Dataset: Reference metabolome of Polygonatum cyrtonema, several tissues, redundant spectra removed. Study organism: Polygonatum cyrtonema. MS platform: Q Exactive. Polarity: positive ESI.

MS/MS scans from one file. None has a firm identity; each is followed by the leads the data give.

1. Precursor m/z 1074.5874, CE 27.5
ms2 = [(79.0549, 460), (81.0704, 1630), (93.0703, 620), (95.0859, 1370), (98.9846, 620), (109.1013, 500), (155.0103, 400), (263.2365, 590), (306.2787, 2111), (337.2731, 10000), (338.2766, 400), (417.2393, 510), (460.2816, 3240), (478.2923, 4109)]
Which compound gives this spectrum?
By mass alone: 95.0859 C7H11+, 93.0703 C7H9+, 81.0704 C6H9+. Formula: undetermined. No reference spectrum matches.

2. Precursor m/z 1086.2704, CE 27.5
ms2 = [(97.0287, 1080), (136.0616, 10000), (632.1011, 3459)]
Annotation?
By mass alone: 136.0616 C5H6N5+, 97.0287 C5H5O2+. Formula: undetermined. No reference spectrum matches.

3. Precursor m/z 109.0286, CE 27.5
ms2 = [(53.0394, 7271, "C4H5+ (C2O2 lost)"), (65.0393, 460, "C5H5+ (CO2 lost)"), (67.0549, 3081), (68.0502, 700), (79.0549, 600), (81.0341, 10000, "C5H5O+ (CO lost)"), (81.0704, 1429), (82.0657, 840), (109.0286, 2600, "C6H5O2+ (precursor)")]
Best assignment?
Tentatively 5-Hydroxymethyl-2-furancarboxaldehyde, O=Cc1ccc(CO)o1 (C6H6O3, [M+H-H2O]+).
Possible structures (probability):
  0.53 5-Hydroxymethyl-2-furancarboxaldehyde, O=Cc1ccc(CO)o1 as [M+H-H2O]+
  0.04 1,4-benzoquinone, O=C1C=CC(=O)C=C1 as [M+H]+
  0.43 none of these

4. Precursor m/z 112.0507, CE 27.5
ms2 = [(55.0550, 220), (56.9655, 390), (68.0138, 170, "C3H2NO+ (CH4N2 lost)"), (69.0454, 1060, "C3H5N2+ (HNCO lost)"), (70.0294, 2230, "C3H4NO+ (CH2N2 lost)"), (70.0658, 400), (71.9409, 390), (84.0813, 1320), (94.0404, 430, "C4H4N3+ (H2O lost)"), (95.0244, 3291, "C4H3N2O+ (NH3 lost)"), (96.0084, 1500), (112.0507, 10000, "C4H6N3O+ (precursor)")]
Which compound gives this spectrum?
Likely Cytosine, N=c1ccnc(O)[nH]1 (C4H5N3O, [M+H]+). Class: Diazines.
Possible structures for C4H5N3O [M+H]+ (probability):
  0.72 Cytosine, N=c1ccnc(O)[nH]1
  0.04 Isocytosine, Nc1nc(=O)cc[nH]1
  0.24 none of these

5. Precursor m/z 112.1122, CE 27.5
ms2 = [(55.0550, 1591, "C4H7+ (C3H7N lost)"), (56.0503, 350, "C3H6N+ (C4H8 lost)"), (56.9656, 450), (58.0659, 410, "C3H8N+ (C4H6 lost)"), (68.0502, 370, "C4H6N+ (C3H8 lost)"), (69.0342, 350), (70.0658, 2240, "C4H8N+ (C3H6 lost)"), (71.9409, 520), (71.9525, 360), (84.0813, 8662, "C5H10N+ (C2H4 lost)"), (112.1122, 10000, "C7H14N+ (precursor)")]
Annotation?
Tentative composition C7H14N+. This spectrum alone may not be enough to confirm it.
Possible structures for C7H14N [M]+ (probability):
  0.11 4-azoniaspiro[3.4]octane, C1CC[N+]2(C1)CCC2
  0.89 none of these

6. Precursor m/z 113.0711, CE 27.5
ms2 = [(54.0346, 2839, "C3H4N+ (C2H5NO lost)"), (67.0184, 440, "C4H3O+ (CH6N2 lost)"), (70.0293, 1390, "C3H4NO+ (C2H5N lost)"), (70.0657, 1010, "C4H8N+ (HNCO lost)"), (70.9665, 1160), (72.0450, 500, "C3H6NO+ (C2H3N lost)"), (72.0813, 510), (81.0453, 1450, "C4H5N2+ (CH4O lost)"), (83.0609, 10000, "C4H7N2+ (CH2O lost)"), (86.0604, 490, "C4H8NO+ (HCN lost)"), (96.0081, 760), (96.0813, 490), (113.0710, 1140, "C5H9N2O+ (precursor)")]
Best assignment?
Ion C5H9N2O+, likely [M+H]+ of C5H8N2O; structure open.

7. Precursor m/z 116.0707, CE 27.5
ms2 = [(70.0658, 10000, "C4H8N+ (CH2O2 lost)"), (116.0708, 950, "C5H10NO2+ (precursor)")]
Which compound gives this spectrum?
Ion C5H10NO2+, likely [M+H]+ of C5H9NO2; structure open. Class: Carboxylic acids and derivatives.
Possible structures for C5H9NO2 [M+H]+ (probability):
  0.41 Proline, O=C(O)C1CCCN1
  0.04 2-amino-3-methylbut-3-enoic acid, C=C(C)C(N)C(=O)O
  0.03 Allylglycine, C=CCC(N)C(=O)O
  0.52 none of these

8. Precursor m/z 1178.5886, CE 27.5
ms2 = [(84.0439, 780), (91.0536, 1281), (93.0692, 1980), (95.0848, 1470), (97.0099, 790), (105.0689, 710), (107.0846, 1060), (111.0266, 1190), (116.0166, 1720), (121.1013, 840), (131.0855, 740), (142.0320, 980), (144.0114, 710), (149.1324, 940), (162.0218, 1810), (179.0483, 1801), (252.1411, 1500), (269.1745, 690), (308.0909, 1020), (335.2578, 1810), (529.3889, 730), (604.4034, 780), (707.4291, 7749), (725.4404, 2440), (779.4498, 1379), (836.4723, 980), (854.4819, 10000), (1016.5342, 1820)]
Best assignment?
By mass alone: 149.1324 C11H17+, 131.0855 C10H11+, 121.1013 C9H13+. Formula: undetermined. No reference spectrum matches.

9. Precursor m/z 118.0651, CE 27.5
ms2 = [(53.0394, 2720, "C4H5+ (C4H3N lost)"), (76.9337, 400), (77.0393, 480, "C6H5+ (C2H3N lost)"), (91.0547, 10000, "C7H7+ (HCN lost)"), (95.0496, 5342), (103.0546, 550), (104.0623, 650), (105.0451, 980), (118.0653, 3491)]
Best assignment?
Tentative composition C8H8N+.

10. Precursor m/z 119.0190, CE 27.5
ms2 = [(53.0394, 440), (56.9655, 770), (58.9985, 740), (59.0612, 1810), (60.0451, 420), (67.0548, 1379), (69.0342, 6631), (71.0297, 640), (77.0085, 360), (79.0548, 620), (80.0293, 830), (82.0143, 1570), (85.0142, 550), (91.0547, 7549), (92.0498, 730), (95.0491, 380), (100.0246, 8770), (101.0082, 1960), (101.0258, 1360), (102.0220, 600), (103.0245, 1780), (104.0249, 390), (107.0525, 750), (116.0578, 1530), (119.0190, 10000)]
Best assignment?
Precursor loses H2O to 101.0082. Formula: undetermined. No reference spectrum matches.

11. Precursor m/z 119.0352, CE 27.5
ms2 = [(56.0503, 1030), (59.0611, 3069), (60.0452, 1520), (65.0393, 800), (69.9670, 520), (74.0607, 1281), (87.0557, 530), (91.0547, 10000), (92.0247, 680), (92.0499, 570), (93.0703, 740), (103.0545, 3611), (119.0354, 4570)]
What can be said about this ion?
Tentative composition C5H3N4+. This spectrum alone may not be enough to confirm it. Much of the strong signal is not assigned to this ion.

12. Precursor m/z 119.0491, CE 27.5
ms2 = [(65.0393, 2150, "C5H5+ (C3H2O lost)"), (91.0546, 10000, "C7H7+ (CO lost)"), (119.0492, 3101, "C8H7O+ (precursor)")]
Which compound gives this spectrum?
Ion formula C8H7O+; adduct and structure open.
Possible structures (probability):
  0.30 Phenylacetic acid, O=C(O)Cc1ccccc1 as [M+H-H2O]+
  0.04 4-ethenylidenecyclohexa-2,5-dien-1-one, C=C=C1C=CC(=O)C=C1 as [M+H]+
  0.66 none of these

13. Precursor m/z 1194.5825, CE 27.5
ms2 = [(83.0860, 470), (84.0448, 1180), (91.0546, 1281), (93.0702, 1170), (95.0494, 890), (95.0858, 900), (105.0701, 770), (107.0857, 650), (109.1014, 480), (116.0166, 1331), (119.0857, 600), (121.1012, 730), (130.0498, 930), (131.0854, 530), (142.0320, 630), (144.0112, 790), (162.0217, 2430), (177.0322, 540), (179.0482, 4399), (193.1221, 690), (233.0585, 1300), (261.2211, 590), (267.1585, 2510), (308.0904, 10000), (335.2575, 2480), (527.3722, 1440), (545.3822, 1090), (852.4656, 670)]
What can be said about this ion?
By mass alone: 131.0854 C10H11+, 130.0498 C5H8NO3+, 121.1012 C9H13+, 119.0857 C9H11+, 107.0857 C8H11+, 105.0701 C8H9+, 95.0858 C7H11+, 95.0494 C6H7O+, 93.0702 C7H9+, 91.0546 C7H7+, 84.0448 C4H6NO+. Formula: undetermined. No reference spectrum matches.

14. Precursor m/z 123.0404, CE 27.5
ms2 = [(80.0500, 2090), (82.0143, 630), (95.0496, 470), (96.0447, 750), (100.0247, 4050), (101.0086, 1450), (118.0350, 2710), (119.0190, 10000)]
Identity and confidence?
Likely magnesium adduct ion: MgC4H7N2O+.

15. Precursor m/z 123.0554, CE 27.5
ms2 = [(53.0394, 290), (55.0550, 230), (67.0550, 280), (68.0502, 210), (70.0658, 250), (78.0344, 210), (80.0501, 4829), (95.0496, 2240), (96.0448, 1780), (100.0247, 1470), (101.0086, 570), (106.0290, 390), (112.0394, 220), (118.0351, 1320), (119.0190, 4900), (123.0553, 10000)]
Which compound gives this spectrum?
Likely Nicotinamide, NC(=O)c1cccnc1 (C6H6N2O, [M+H]+).

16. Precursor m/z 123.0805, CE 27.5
ms2 = [(53.0394, 1030, "C4H5+ (C4H6O lost)"), (55.0550, 1780, "C4H7+ (C4H4O lost)"), (56.0502, 770), (65.0392, 430, "C5H5+ (C3H6O lost)"), (67.0549, 6919, "C5H7+ (C3H4O lost)"), (68.0501, 810), (79.0548, 1780, "C6H7+ (C2H4O lost)"), (80.0500, 5220), (81.0453, 1040), (81.0704, 4431, "C6H9+ (C2H2O lost)"), (82.0657, 470), (83.0609, 1250), (93.0702, 1340, "C7H9+ (CH2O lost)"), (95.0495, 10000, "C6H7O+ (C2H4 lost)"), (95.0858, 6992, "C7H11+ (CO lost)"), (96.0447, 3201), (96.0811, 510), (97.0763, 890), (100.0247, 670), (105.0449, 500), (105.0701, 670, "C8H9+ (H2O lost)"), (107.0493, 420, "C7H7O+ (CH4 lost)"), (107.0605, 930), (108.0571, 1810, "C7H8O+•"), (112.0395, 1660), (118.0349, 630), (119.0188, 790), (123.0807, 4390, "C8H11O+ (precursor)")]
Identity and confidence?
Ion C8H11O+, likely [M+H]+ of C8H10O; structure open.

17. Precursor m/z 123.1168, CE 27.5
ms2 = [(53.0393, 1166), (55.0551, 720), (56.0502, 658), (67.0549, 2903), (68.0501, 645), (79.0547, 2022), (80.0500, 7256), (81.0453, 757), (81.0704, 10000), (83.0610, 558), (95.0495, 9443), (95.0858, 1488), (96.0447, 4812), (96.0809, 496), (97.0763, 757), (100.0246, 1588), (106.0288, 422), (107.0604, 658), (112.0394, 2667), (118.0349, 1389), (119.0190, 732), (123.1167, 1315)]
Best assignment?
Ion formula C9H15+; adduct and structure open.

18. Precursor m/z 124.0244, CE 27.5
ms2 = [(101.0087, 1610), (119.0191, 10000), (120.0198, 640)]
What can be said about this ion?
Likely magnesium adduct ion: MgC4H6NO2+.

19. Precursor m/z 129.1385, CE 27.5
ms2 = [(56.0502, 580, "C3H6N+ (C4H11N lost)"), (58.0659, 1830, "C3H8N+ (C4H9N lost)"), (69.0341, 460), (70.0659, 460, "C4H8N+ (C3H9N lost)"), (72.0814, 2130, "C4H10N+ (C3H7N lost)"), (84.0449, 6870), (84.0813, 10000, "C5H10N+ (C2H7N lost)"), (100.0246, 540), (112.0759, 1220), (112.1122, 8931, "C7H14N+ (NH3 lost)"), (129.1385, 1520, "C7H17N2+ (precursor)")]
Annotation?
Ion C7H17N2+, likely [M+H]+ of C7H16N2; structure open.
Possible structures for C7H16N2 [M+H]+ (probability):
  0.28 3-pyrrolidin-1-ylpropan-1-amine, NCCCN1CCCC1
  0.04 3-(butylideneamino)propan-1-amine, CCCC=NCCCN
  0.68 none of these
